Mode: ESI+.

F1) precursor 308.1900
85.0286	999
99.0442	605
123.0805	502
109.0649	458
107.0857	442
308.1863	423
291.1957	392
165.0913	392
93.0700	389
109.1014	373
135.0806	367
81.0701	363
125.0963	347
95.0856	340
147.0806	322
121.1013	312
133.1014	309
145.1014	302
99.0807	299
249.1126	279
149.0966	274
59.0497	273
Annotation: Candidate ion formulas, none certain: C14H30NO4S+ (91% of fragment height). Low-mass fragments fit 109.1014 C8H13+, 107.0857 C8H11+, 93.0700 C7H9+, 85.0286 C4H5O2+, 81.0701 C6H9+. Retention time: 156 s.

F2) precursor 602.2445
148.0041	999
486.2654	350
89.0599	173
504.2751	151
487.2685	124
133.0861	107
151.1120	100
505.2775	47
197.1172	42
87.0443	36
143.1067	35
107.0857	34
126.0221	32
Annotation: Likely taurodeoxycholic acid 3-sulfate, CC(CCC(=O)NCCS(=O)(=O)O)C1CCC2C3CCC4CC(OS(=O)(=O)O)CCC4(C)C3CC(O)C12C or a close isomer (C26H45NO9S2, [M+Na]+). A better scan would help confirm this. Confidence 0.75. Retention time: 162 s.

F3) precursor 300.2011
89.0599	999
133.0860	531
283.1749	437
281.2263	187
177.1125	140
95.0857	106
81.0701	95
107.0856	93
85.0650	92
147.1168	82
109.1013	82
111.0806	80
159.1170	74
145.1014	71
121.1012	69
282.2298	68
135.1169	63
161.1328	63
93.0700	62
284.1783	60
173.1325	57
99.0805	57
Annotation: Tentative composition C12H30NO7+. A better scan would help confirm this. Confidence 0.78. Retention time: 173 s.
Ranked candidates for C12H26O7 [M+NH4]+: Hexaethylene glycol, OCCOCCOCCOCCOCCOCCO: 0.26 | COC(COCCOCCOCC(OC)OC)OC: 0.03 | other: 0.71

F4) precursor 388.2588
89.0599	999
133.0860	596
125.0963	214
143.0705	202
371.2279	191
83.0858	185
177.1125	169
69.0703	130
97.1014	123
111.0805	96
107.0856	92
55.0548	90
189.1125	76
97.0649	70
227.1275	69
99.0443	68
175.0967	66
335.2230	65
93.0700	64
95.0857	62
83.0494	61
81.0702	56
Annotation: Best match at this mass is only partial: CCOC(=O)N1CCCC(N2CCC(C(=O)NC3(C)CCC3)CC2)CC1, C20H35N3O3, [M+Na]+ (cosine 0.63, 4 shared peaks). Low-mass fragments fit 107.0856 C8H11+, 97.1014 C7H13+, 89.0599 C4H9O2+, 83.0858 C6H11+, 69.0703 C5H9+. Commonly read as 89.0599 (polyethylene glycol unit), though other structures fit. Retention time: 167 s.

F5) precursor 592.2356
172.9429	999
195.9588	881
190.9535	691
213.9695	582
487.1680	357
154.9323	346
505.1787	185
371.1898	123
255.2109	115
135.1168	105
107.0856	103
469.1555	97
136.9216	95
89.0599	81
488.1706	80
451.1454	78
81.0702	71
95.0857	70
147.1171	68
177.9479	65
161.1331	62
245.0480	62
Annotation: Low-mass fragments fit 135.1168 C10H15+, 107.0856 C8H11+, 95.0857 C7H11+, 89.0599 C4H9O2+, 81.0702 C6H9+. Retention time: 168 s.

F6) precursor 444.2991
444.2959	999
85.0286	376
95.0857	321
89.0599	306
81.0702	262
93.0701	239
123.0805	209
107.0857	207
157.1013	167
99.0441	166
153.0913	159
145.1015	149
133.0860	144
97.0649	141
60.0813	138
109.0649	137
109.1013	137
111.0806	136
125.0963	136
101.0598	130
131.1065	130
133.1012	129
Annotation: Tentative composition C23H42NO7+. A better scan would help confirm this. Confidence 0.66. Retention time: 155 s.

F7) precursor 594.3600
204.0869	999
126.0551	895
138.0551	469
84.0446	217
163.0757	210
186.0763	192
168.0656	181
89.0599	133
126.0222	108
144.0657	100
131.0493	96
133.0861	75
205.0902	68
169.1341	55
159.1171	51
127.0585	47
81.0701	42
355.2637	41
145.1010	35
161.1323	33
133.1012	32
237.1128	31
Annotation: Fragment formulas: 204.0869 C8H14NO5+, 138.0551 C7H8NO2+, 126.0551 C6H8NO2+. Tentatively CC(=O)NC1C(OC2C=C3CC(O)CCC3(C)C3CCC4(C)C(C(C)CCC(=O)O)CCC4C23)OC(CO)C(O)C1O or a related isomer (C32H51NO9, [M+H]+). Confidence 0.51. Retention time: 175 s.
Ranked candidates: CC(=O)NC1C(OC2C=C3CC(O)CCC3(C)C3CCC4(C)C(C(C)CCC(=O)O)CCC4C23)OC(CO)C(O)C1O as [M+H]+: 0.34 | CC(=O)NC1C(OC2CCC3(C)C(C2)C(O)C(O)C2C4CCC(C(C)CCC(=O)O)C4(C)CCC23)OC(CO)C(O)C1O as [M+H-H2O]+: 0.08 | other: 0.58

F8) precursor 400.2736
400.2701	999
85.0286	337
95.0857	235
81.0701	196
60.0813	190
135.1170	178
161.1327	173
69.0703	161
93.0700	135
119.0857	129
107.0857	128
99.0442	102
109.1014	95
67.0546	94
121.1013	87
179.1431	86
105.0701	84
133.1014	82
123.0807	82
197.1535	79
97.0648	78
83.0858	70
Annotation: Low-mass fragments fit 135.1170 C10H15+, 95.0857 C7H11+, 85.0286 C4H5O2+, 81.0701 C6H9+, 60.0813 C3H10N+. Commonly read as 85.0286 (the acylcarnitine marker), though other structures fit. Retention time: 165 s.

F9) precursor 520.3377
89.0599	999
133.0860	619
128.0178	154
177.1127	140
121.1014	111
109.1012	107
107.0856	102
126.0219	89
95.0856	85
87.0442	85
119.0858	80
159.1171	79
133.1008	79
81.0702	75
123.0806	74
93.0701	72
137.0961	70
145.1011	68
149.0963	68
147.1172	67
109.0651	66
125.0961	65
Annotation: Candidate ion formulas, none certain: C28H46N3O6+ (94% of fragment height). Low-mass fragments fit 121.1014 C9H13+, 109.1012 C8H13+, 107.0856 C8H11+, 95.0856 C7H11+, 89.0599 C4H9O2+. Commonly read as 89.0599 (polyethylene glycol unit), though other structures fit. Retention time: 160 s.

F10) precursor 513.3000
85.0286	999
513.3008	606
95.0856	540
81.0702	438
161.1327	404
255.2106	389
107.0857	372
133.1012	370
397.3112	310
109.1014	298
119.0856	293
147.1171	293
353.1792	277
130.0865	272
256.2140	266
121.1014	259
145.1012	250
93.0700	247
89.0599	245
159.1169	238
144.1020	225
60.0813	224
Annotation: Candidate ion formulas, none certain: C26H45N2O6S+ (100% of fragment height). Low-mass fragments fit 161.1327 C12H17+, 107.0857 C8H11+, 95.0856 C7H11+, 85.0286 C4H5O2+, 81.0702 C6H9+. Commonly read as 85.0286 (the acylcarnitine marker), though other structures fit. Retention time: 175 s.

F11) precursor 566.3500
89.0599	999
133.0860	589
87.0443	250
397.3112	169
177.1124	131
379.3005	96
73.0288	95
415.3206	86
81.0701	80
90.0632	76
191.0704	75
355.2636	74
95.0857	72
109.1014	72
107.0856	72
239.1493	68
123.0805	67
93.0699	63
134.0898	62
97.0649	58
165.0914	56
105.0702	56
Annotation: Tentative composition C26H52N3O8S+. Another ion of the same compound would help confirm this. Confidence 0.67. Retention time: 156 s.

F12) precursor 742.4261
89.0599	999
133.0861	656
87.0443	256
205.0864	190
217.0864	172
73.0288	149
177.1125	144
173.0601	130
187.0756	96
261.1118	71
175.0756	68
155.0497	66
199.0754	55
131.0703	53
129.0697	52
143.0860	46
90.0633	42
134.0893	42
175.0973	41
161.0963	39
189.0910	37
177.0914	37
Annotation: Low-mass fragments fit 129.0697 C10H9+, 89.0599 C4H9O2+, 87.0443 C4H7O2+, 73.0288 C3H5O2+. Commonly read as 89.0599 (polyethylene glycol unit), though other structures fit. Retention time: 153 s.

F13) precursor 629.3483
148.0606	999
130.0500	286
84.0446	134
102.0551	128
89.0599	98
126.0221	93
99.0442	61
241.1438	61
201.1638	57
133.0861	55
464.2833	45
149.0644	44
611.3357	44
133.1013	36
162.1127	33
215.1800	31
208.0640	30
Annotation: Candidate ion formulas, none certain: C27H53N2O14+ (96% of fragment height). Low-mass fragments fit 130.0500 C5H8NO3+, 102.0551 C4H8NO2+, 89.0599 C4H9O2+, 84.0446 C4H6NO+. Retention time: 172 s.

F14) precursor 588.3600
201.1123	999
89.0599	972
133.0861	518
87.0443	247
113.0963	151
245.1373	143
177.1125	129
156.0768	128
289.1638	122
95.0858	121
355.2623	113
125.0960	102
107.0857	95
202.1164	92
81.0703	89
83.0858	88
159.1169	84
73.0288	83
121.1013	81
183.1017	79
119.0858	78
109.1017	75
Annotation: Low-mass fragments fit 107.0857 C8H11+, 95.0858 C7H11+, 89.0599 C4H9O2+, 87.0443 C4H7O2+, 81.0703 C6H9+. Commonly read as 89.0599 (polyethylene glycol unit), though other structures fit. Retention time: 157 s.

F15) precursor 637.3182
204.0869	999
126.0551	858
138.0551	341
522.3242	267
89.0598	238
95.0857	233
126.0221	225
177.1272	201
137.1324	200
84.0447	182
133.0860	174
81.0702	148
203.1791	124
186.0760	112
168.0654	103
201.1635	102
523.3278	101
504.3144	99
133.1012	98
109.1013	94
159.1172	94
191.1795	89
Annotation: Tentative composition C29H53N2O9S2+. Confidence 0.54. Retention time: 163 s.

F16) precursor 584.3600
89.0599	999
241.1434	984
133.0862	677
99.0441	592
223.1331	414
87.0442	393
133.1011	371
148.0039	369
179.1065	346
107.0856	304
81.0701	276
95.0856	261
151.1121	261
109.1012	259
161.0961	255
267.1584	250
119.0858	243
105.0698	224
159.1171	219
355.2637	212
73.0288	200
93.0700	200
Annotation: Candidate ion formulas, none certain: C34H50NO7+ (100% of fragment height). Low-mass fragments fit 107.0856 C8H11+, 95.0856 C7H11+, 89.0599 C4H9O2+, 87.0442 C4H7O2+, 81.0701 C6H9+. Commonly read as 89.0599 (polyethylene glycol unit), though other structures fit. Retention time: 172 s.

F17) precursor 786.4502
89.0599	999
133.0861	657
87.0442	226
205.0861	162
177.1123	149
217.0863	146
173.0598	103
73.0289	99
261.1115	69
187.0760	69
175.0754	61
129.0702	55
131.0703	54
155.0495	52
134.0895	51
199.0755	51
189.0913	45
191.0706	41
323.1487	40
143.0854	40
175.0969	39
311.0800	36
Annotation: Low-mass fragments fit 129.0702 C10H9+, 89.0599 C4H9O2+, 87.0442 C4H7O2+, 73.0289 C3H5O2+. Commonly read as 89.0599 (polyethylene glycol unit), though other structures fit. Retention time: 155 s.

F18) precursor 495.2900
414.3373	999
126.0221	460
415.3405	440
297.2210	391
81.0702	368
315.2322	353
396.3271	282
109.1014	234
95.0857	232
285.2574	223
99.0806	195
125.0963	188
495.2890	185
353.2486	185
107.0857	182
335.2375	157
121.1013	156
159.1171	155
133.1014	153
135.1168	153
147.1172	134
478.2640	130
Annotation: Losses from the precursor: NH3 to 478.2640. Low-mass fragments fit 121.1013 C9H13+, 109.1014 C8H13+, 107.0857 C8H11+, 95.0857 C7H11+, 81.0702 C6H9+. Retention time: 161 s.

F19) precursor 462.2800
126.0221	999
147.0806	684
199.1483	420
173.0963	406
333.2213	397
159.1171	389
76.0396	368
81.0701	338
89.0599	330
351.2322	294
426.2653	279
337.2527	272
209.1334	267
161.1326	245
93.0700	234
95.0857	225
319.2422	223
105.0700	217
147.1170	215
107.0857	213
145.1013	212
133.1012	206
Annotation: Low-mass fragments fit 161.1326 C12H17+, 159.1171 C12H15+, 89.0599 C4H9O2+, 81.0701 C6H9+, 76.0396 C2H6NO2+. Commonly read as 89.0599 (polyethylene glycol unit), though other structures fit. Retention time: 156 s.

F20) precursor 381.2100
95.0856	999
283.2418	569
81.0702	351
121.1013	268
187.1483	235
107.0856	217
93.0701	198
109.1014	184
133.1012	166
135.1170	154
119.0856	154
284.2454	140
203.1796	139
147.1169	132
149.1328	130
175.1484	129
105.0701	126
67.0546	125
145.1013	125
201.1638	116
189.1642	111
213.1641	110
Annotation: Candidate ion formulas, none certain: C21H33O4S+ (96% of fragment height). If right, neutral C21H32O4S, [M+H]+. If C21H33O4S+: fragments: 283.2418 C21H31+, 187.1483 C14H19+, 121.1013 C9H13+, 107.0856 C8H11+, 95.0856 C7H11+, 81.0702 C6H9+. Retention time: 167 s.

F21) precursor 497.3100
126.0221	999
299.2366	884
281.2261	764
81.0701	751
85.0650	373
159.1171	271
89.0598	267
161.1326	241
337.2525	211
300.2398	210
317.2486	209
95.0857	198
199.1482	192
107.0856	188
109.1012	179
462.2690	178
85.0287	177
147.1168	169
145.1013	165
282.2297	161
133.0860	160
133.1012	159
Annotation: Likely formula C27H44O8 ([M+H]+, ion C27H45O8+). Confidence 0.76. Retention time: 158 s.

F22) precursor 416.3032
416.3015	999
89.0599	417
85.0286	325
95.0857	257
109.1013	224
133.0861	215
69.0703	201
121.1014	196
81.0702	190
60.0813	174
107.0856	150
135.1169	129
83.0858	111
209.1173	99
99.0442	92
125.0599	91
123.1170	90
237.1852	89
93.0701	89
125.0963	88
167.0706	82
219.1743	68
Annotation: Likely formula C22H41NO6 ([M+H]+, ion C22H42NO6+). A better scan would help confirm this. Confidence 0.80. Retention time: 154 s.

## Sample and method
Organism or sample type: Homo sapiens
Instrument: Q Exactive
Extract: ethanol-water (9:1)
Time: day 4
Material: feces
Method: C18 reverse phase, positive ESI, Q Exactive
